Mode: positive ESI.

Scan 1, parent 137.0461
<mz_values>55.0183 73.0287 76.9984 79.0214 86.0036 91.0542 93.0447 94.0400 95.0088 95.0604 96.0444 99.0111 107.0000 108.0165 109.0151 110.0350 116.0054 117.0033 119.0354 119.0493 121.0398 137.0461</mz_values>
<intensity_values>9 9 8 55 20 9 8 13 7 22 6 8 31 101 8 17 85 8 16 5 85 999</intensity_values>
Likely formula C5H4N4O ([M+H]+, ion C5H5N4O+). RT 0.3 min.

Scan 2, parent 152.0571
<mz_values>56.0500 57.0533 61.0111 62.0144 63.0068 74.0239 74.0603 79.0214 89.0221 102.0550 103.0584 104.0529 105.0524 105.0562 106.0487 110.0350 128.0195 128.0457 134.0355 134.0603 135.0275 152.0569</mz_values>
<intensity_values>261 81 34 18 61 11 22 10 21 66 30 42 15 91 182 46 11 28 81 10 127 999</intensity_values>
Composition C5H6N5O+; not identified further. RT 0.3 min.

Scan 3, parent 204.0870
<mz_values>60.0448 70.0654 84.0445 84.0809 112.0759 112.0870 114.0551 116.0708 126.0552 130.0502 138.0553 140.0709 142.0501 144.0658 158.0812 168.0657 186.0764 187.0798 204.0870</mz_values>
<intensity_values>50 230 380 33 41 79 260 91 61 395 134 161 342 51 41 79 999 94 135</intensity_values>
<ion>"C2H6NO+" "C4H8N+" "C4H6NO+" "" "C6H10NO+ (C2H4O4 lost)" "" "C5H8NO2+ (C3H6O3 lost)" "C5H10NO2+ (C3H4O3 lost)" "C6H8NO2+ (C2H6O3 lost)" "C5H8NO3+ (C3H6O2 lost)" "C7H8NO2+ (CH6O3 lost)" "C7H10NO2+ (CH2O2 + H2O lost)" "C6H8NO3+ (C2H6O2 lost)" "C6H10NO3+ (C2H4O2 lost)" "C7H12NO3+ (CH2O2 lost)" "C8H10NO3+ (2 H2O lost)" "C8H12NO4+ (H2O lost)" "" "C8H14NO5+ (precursor)"</ion>
Likely formula C8H13NO5 ([M+H]+, ion C8H14NO5+). Likely class: Carboxylic acids and derivatives. Confidence 0.85. RT 0.3 min.

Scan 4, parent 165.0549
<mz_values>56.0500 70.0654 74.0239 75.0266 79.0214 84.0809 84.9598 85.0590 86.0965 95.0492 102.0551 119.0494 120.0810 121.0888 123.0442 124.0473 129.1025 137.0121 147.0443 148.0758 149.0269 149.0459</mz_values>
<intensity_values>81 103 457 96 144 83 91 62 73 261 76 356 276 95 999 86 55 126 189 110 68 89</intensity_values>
Precursor loses H2O to 147.0443, C2H2O to 123.0442, CH2O2 to 119.0494. Low-mass fragments fit 123.0442 C7H7O2+, 102.0551 C4H8NO2+, 95.0492 C6H7O+, 86.0965 C5H12N+, 56.0500 C3H6N+. Formula: undetermined. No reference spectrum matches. RT 0.3 min.

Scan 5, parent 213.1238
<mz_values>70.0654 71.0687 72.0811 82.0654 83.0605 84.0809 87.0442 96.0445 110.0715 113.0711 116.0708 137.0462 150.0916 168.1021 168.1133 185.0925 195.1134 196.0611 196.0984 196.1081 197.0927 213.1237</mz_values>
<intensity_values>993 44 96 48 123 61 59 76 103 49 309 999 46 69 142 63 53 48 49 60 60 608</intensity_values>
<ion>"C4H8N+" "" "C4H10N+" "C5H8N+" "C4H7N2+" "C5H10N+" "C4H7O2+" "C5H6NO+" "" "C5H9N2O+" "C5H10NO2+ (C5H7NO lost)" "" "C9H12NO+ (CH5NO2 lost)" "C9H14NO2+ (CH3NO lost)" "" "C8H13N2O3+ (C2H4 lost)" "C10H15N2O2+ (H2O lost)" "" "" "" "C9H13N2O3+ (CH4 lost)" "C10H17N2O3+ (precursor)"</ion>
Ion formula probably C10H17N2O3+. Likely class: Carboxylic acids and derivatives. Confidence 0.60. RT 0.3 min.

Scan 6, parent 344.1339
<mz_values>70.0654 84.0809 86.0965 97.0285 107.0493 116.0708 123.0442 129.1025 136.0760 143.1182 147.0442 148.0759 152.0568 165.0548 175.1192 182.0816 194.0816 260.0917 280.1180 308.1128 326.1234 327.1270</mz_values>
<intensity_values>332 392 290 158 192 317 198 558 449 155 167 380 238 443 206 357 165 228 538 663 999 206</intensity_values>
<ion>"C4H8N+" "C5H10N+" "C5H12N+" "C5H5O2+" "C7H7O+" "C5H10NO2+" "C7H7O2+" "" "C8H10NO+" "" "C9H7O2+" "C9H10NO+" "" "C9H9O3+" "" "C9H12NO3+" "C10H12NO3+" "C14H14NO4+ (CH8O4 lost)" "C14H18NO5+ (CH2O2 + H2O lost)" "C15H18NO6+ (2 H2O lost)" "C15H20NO7+ (H2O lost)" ""</ion>
[M+H]+ of C15H21NO8; probably N-Fructosyl tyrosine, O=C(O)C(Cc1ccc(O)cc1)NCC1(O)OC(CO)C(O)C1O or a near isomer. Likely class: Carboxylic acids and derivatives. Confidence 0.79. RT 0.4 min.
Possible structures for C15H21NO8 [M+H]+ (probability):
  N-Fructosyl tyrosine, O=C(O)C(Cc1ccc(O)cc1)NCC1(O)OC(CO)C(O)C1O 0.35
  N-(1-deoxy-fructopyranos-1-yl)-tyrosine betaine, O=C(O)C(Cc1ccc(O)cc1)NCC1(O)OCC(O)C(O)C1O 0.16
  O=C(O)C(Cc1ccc(O)cc1)NCC(=O)C(O)C(O)C(O)CO 0.16
  O=C(O)C(Cc1ccc(O)cc1)NC1(CO)OC(CO)C(O)C1O 0.03
  something else 0.30

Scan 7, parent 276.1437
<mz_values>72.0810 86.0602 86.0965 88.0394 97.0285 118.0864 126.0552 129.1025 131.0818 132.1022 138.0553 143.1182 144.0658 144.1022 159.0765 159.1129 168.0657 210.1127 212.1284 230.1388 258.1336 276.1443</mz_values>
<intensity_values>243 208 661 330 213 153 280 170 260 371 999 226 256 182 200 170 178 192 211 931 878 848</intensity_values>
<ion>"C4H10N+" "C4H8NO+" "C5H12N+" "C3H6NO2+" "C5H5O2+" "C5H12NO2+" "C6H8NO2+" "" "" "C6H14NO2+" "C7H8NO2+" "" "C6H10NO3+" "C7H14NO2+" "" "" "" "C11H16NO3+ (CH6O3 lost)" "C11H18NO3+ (CH2O2 + H2O lost)" "C11H20NO4+ (CH2O2 lost)" "C12H20NO5+ (H2O lost)" "C12H22NO6+ (precursor)"</ion>
Composition C12H22NO6+; not identified further. This scan alone may not settle the call. Confidence 0.93. RT 0.4 min.

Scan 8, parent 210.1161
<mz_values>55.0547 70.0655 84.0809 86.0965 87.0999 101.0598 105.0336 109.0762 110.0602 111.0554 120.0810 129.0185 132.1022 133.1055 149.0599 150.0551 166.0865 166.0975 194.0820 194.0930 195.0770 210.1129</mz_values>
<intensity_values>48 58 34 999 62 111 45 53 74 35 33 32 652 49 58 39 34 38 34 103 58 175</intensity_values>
Ranked ion formulas (unconfirmed): C8H20NO3S+, score 0.81. If right, neutral C8H19NO3S, [M+H]+. Under C8H20NO3S+: peaks explained: 132.1022 C6H14NO2+, 110.0602 C6H8NO+, 101.0598 C5H9O2+, 86.0965 C5H12N+, 70.0655 C4H8N+, 55.0547 C4H7+. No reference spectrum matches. RT 0.4 min.

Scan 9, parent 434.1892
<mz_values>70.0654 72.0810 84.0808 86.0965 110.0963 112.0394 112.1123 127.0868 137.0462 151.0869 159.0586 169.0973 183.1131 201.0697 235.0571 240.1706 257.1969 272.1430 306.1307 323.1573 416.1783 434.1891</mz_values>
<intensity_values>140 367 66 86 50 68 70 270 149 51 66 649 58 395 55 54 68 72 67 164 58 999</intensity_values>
<ion>"C4H8N+" "C4H10N+" "C5H10N+" "C5H12N+" "C7H12N+" "C5H6NO2+" "C7H14N+" "C6H11N2O+" "" "C8H11N2O+" "C6H11N2OS+" "C8H13N2O2+" "C9H15N2O2+" "" "" "C12H22N3O2+" "C12H25N4O2+" "C12H22N3O2S+" "C12H24N3O2S2+" "C12H27N4O2S2+" "C17H30N5O3S2+ (H2O lost)" "C17H32N5O4S2+ (precursor)"</ion>
Likely formula C17H31N5O4S2 ([M+H]+, ion C17H32N5O4S2+). Likely class: Carboxylic acids and derivatives. Confidence 0.86. RT 0.4 min.

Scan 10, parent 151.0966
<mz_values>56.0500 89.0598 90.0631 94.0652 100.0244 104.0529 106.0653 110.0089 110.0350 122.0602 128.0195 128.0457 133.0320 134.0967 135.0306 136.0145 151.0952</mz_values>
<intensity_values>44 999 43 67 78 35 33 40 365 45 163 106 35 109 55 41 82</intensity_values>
<ion>"" "C4H9O2+ (C2H6O2 lost)" "" "" "" "" "" "" "" "" "" "" "" "" "" "" "C6H15O4+ (precursor)"</ion>
Likely formula C6H14O4 ([M+H]+, ion C6H15O4+). This scan alone may not settle the call. Confidence 0.92. RT 0.4 min.
Possible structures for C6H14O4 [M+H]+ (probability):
  Triethylene glycol, OCCOCCOCCO 0.47
  something else 0.53

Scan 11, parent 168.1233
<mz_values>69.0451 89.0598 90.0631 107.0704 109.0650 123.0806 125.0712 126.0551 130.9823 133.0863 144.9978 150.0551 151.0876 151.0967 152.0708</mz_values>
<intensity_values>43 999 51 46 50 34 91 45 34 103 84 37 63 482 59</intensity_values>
<ion>"" "C4H9O2+ (piece *CCOCCO)" "" "C4H11O3+ (piece *OCCOCCO)" "" "" "" "" "" "C6H13O3+ (H2O + NH3 lost)" "" "" "" "C6H15O4+ (NH3 lost)" ""</ion>
[M+NH4]+ of C6H14O4, probably Triethylene glycol, OCCOCCOCCO. Confidence 0.71. RT 0.4 min.
Possible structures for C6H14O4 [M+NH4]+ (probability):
  Triethylene glycol, OCCOCCOCCO 0.71
  something else 0.29

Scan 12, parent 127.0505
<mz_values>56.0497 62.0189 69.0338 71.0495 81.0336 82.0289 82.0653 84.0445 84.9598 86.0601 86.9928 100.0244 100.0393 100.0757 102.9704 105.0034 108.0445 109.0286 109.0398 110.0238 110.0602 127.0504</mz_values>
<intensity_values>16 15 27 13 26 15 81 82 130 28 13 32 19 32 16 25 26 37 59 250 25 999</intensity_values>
Tentatively Thymine, Cc1cnc(O)nc1O (C5H6N2O2, [M+H]+). RT 0.4 min.

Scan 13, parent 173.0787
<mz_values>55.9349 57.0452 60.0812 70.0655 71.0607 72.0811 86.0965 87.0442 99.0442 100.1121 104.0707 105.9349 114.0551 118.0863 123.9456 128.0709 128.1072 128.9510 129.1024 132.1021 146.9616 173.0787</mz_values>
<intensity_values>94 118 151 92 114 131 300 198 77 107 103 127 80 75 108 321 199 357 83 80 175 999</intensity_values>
Likely inorganic or metal-containing ion. This scan alone may not settle the call. Confidence 0.78. RT 0.4 min.

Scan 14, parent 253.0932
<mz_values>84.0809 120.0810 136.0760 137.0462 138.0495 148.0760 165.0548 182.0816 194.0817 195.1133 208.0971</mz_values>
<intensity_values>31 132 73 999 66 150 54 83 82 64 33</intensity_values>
<ion>"" "C8H10N+" "C8H10NO+" "C5H5N4O+ (piece *n1cnc2c(=O)[nH]cnc21)" "" "C9H10NO+" "" "C9H12NO3+ (CHN3O lost)" "" "" ""</ion>
[M+H]+ of C10H12N4O4, probably Deoxyinosine, O=c1[nH]cnc2c1ncn2C1CC(O)C(CO)O1. Likely class: Purine nucleosides. Confidence 0.73. RT 0.4 min.
Possible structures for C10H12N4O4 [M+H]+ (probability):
  Deoxyinosine, O=c1[nH]cnc2c1ncn2C1CC(O)C(CO)O1 0.73
  something else 0.27

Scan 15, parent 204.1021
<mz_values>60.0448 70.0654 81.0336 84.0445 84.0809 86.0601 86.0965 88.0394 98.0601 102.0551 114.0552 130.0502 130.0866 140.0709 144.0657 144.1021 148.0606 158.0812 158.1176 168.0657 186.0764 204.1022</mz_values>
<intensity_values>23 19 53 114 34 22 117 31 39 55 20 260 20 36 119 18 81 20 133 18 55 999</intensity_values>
Ion formula probably C12H14NO2+. This scan alone may not settle the call. RT 0.4 min.

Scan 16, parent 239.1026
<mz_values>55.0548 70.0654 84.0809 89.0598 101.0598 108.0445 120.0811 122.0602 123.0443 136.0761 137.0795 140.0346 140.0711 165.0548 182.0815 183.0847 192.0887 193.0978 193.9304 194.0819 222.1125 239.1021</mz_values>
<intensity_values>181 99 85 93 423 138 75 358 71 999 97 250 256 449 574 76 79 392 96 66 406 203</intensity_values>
<ion>"C4H7+" "C4H8N+" "C5H10N+" "C4H9O2+" "C5H9O2+" "C6H6NO+" "C8H10N+" "C7H8NO+" "C7H7O2+" "C8H10NO+" "" "C6H6NO3+ (C5H9NO lost)" "C7H10NO2+ (C4H5NO2 lost)" "C9H9O3+ (C2H6N2O lost)" "C9H12NO3+ (C2H3NO lost)" "" "" "C10H13N2O2+ (CH2O2 lost)" "" "C10H12NO3+ (CH3NO lost)" "" "C11H15N2O4+ (precursor)"</ion>
[M+H]+ of C11H14N2O4; probably Gly-Tyr, NCC(=O)NC(Cc1ccc(O)cc1)C(=O)O or a near isomer. Likely class: Carboxylic acids and derivatives. Confidence 0.83. RT 0.5 min.
Possible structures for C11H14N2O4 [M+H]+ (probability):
  Gly-Tyr, NCC(=O)NC(Cc1ccc(O)cc1)C(=O)O 0.48
  something else 0.52

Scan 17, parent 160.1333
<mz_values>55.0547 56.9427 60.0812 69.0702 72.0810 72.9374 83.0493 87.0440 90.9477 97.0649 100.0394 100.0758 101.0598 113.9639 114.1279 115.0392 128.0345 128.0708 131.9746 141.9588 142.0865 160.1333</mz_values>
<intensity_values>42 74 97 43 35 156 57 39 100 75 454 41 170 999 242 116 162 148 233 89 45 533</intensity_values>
Ion formula probably C8H18NO2+. Much of the strong signal is not assigned to this ion. RT 0.5 min.

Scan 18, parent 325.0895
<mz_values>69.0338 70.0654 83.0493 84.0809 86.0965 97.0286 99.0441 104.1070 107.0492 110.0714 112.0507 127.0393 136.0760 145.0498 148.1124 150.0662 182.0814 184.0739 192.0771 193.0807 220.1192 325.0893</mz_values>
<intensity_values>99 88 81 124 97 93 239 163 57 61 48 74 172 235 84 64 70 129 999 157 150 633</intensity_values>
Low-mass fragments fit 145.0498 C6H9O4+, 136.0760 C8H10NO+, 127.0393 C6H7O3+, 110.0714 C5H8N3+, 107.0492 C7H7O+, 104.1070 C5H14NO+, 99.0441 C5H7O2+, 97.0286 C5H5O2+, 86.0965 C5H12N+, 84.0809 C5H10N+, 83.0493 C5H7O+, 70.0654 C4H8N+, 69.0338 C4H5O+. Often a marker: 136.0760 (tyrosine immonium), 104.1070 (choline); isomers are possible. Formula: undetermined. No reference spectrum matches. RT 0.5 min.

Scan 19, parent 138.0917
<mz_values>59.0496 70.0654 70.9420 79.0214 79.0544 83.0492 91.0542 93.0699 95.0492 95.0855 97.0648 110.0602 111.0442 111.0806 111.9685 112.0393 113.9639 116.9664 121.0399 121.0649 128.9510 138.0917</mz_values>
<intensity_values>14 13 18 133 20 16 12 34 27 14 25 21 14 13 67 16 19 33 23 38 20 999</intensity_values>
Ion formula probably C8H12NO+. This scan alone may not settle the call. RT 0.5 min.

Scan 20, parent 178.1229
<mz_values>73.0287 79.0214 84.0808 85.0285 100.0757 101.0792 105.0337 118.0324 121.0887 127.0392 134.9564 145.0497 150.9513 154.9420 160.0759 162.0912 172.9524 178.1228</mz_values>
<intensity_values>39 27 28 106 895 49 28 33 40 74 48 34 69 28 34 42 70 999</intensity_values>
<ion>"" "" "" "" "C5H10NO+ (C6H6 lost)" "" "" "" "" "" "" "" "" "" "" "C10H12NO+ (CH4 lost)" "" "C11H16NO+ (precursor)"</ion>
Ion formula probably C11H16NO+. Confidence 0.63. RT 0.5 min.

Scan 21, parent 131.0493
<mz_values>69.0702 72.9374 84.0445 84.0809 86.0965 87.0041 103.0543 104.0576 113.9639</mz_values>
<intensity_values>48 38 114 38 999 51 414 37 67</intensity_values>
Precursor loses CO to 103.0543. Low-mass fragments fit 103.0543 C8H7+. Formula: undetermined. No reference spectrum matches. RT 0.5 min.

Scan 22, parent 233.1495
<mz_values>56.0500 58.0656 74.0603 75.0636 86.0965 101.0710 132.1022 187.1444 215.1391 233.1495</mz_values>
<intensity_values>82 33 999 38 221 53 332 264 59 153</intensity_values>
<ion>"C3H6N+" "" "C3H8NO+" "" "C5H12N+" "C4H9N2O+" "C6H14NO2+" "C9H19N2O2+ (CH2O2 lost)" "C10H19N2O3+ (H2O lost)" "C10H21N2O4+ (precursor)"</ion>
Likely formula C10H20N2O4 ([M+H]+, ion C10H21N2O4+). Likely class: Carboxylic acids and derivatives. Confidence 0.99. RT 0.5 min.
Possible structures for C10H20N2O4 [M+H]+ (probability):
  Threonylleucine, CC(C)CC(NC(=O)C(N)C(C)O)C(=O)O 0.30
  Thr-Ile, CCC(C)C(NC(=O)C(N)C(C)O)C(=O)O 0.10
  something else 0.60

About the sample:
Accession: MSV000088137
